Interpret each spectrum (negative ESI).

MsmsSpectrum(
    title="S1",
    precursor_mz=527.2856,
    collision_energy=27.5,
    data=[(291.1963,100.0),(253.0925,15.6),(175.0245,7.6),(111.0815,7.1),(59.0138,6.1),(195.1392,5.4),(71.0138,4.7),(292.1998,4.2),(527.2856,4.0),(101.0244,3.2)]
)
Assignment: C27H43O10-; most likely C27H44O10 as [M-H]-. No structure assigned. Class: Fatty Acyls. Confidence 0.86.
Peak assignments: 527.2856 C27H43O10- precursor; 291.1963 C18H27O3-; 253.0925 C9H17O8-; 195.1392 C12H19O2-; 175.0245 C6H7O6-; 111.0815 C7H11O-; 71.0138 C3H3O2-; 59.0138 C2H3O2-

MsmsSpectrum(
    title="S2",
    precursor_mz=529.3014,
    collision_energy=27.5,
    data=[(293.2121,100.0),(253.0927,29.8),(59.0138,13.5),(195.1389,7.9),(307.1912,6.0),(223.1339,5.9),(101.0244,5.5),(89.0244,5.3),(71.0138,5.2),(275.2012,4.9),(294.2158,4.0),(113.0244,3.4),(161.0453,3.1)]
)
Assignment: A weak lead: MGMG 18:3;O, C27H46O10, [M-H]-. Confidence 0.59.
Peak assignments: 307.1912 C18H27O4-; 293.2121 C18H29O3-; 275.2012 C18H27O2-; 253.0927 C9H17O8-; 223.1339 C13H19O3-; 195.1389 C12H19O2-; 101.0244 C4H5O3-; 89.0244 C3H5O3-; 71.0138 C3H3O2-; 59.0138 C2H3O2-

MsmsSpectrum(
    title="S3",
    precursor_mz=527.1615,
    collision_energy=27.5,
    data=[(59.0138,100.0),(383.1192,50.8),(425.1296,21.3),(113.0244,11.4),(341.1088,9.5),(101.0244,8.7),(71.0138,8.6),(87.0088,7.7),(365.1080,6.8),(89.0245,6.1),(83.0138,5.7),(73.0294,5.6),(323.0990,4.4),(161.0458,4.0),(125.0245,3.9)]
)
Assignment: C20H31O16-; most likely C20H32O16 as [M-H]-. No structure assigned. Confidence 0.88.
Peak assignments: 425.1296 C16H25O13-; 383.1192 C14H23O12-; 341.1088 C12H21O11-; 323.0990 C12H19O10-; 161.0458 C6H9O5-; 113.0244 C5H5O3-; 101.0244 C4H5O3-; 89.0245 C3H5O3-; 87.0088 C3H3O3-; 83.0138 C4H3O2-; 73.0294 C3H5O2-; 71.0138 C3H3O2-; 59.0138 C2H3O2-

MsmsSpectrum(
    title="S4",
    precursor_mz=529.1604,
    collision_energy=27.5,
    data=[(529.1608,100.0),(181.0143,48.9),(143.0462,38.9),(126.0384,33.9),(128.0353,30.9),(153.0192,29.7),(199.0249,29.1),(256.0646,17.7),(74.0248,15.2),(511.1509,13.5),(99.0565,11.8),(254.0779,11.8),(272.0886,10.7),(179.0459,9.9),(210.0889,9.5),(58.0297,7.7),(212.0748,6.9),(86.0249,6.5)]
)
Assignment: Losses from the precursor: H2O to 511.1509. Small ions: 143.0462 C5H7N2O3-, 128.0353 C5H6NO3-, 99.0565 C4H7N2O-, 86.0249 C3H4NO2-, 74.0248 C2H4NO2-, 58.0297 C2H4NO-.

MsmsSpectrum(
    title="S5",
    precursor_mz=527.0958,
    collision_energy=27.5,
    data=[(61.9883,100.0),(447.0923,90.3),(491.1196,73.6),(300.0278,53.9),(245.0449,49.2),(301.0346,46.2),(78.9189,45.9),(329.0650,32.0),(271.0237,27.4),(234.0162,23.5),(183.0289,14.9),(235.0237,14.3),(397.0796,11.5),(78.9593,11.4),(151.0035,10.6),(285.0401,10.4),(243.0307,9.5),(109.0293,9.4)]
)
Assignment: Best ion formula, uncertain: C23H24ClO12-. Confidence 0.77.
Peak assignments: 491.1196 C23H23O12- (HCl lost); 447.0923 C21H19O11- (C2H5ClO lost); 397.0796 C17H17O11-; 329.0650 C11H18ClO9-; 301.0346 C9H14ClO9-; 300.0278 C15H8O7-•; 285.0401 C15H9O6-; 271.0237 C8H12ClO8-; 243.0307 C13H7O5-; 235.0237 C5H12ClO8-; 109.0293 C6H5O2-; 78.9593 CClO2-

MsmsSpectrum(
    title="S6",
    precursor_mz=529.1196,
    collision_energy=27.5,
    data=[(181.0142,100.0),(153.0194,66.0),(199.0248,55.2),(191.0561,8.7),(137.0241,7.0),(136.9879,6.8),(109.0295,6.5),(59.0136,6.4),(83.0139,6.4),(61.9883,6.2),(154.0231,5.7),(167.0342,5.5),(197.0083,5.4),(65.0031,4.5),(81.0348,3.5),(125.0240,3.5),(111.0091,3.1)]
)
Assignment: C22H25O15-; most likely C22H26O15 as [M-H]-. No structure assigned. Confidence 0.87.
Peak assignments: 199.0248 C8H7O6-; 191.0561 C7H11O6-; 181.0142 C8H5O5-; 153.0194 C7H5O4-; 137.0241 C7H5O3-; 109.0295 C6H5O2-; 83.0139 C4H3O2-; 65.0031 C4HO-; 59.0136 C2H3O2-

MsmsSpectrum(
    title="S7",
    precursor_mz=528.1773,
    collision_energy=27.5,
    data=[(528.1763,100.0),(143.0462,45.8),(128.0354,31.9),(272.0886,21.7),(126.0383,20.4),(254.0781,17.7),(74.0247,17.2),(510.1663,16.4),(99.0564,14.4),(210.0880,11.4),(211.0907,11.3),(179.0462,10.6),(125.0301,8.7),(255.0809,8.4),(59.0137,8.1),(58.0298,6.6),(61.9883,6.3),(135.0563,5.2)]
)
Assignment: Losses from the precursor: H2O to 510.1663. Small ions: 143.0462 C5H7N2O3-, 128.0354 C5H6NO3-, 99.0564 C4H7N2O-, 74.0247 C2H4NO2-, 59.0137 C2H3O2-, 58.0298 C2H4NO-.

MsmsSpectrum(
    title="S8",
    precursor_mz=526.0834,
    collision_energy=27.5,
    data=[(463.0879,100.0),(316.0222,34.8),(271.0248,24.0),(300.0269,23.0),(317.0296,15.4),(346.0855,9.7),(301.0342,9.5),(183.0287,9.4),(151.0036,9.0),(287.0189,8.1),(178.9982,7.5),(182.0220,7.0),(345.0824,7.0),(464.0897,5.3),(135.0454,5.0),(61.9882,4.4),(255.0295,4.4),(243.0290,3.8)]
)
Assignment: Not annotated.

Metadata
Source given for the study: Pleuropterus multiflorus
Mass spectrometer: Q Exactive
Data set: Reference metabolome of Pleuropterus multiflorus, several tissues, redundant spectra removed
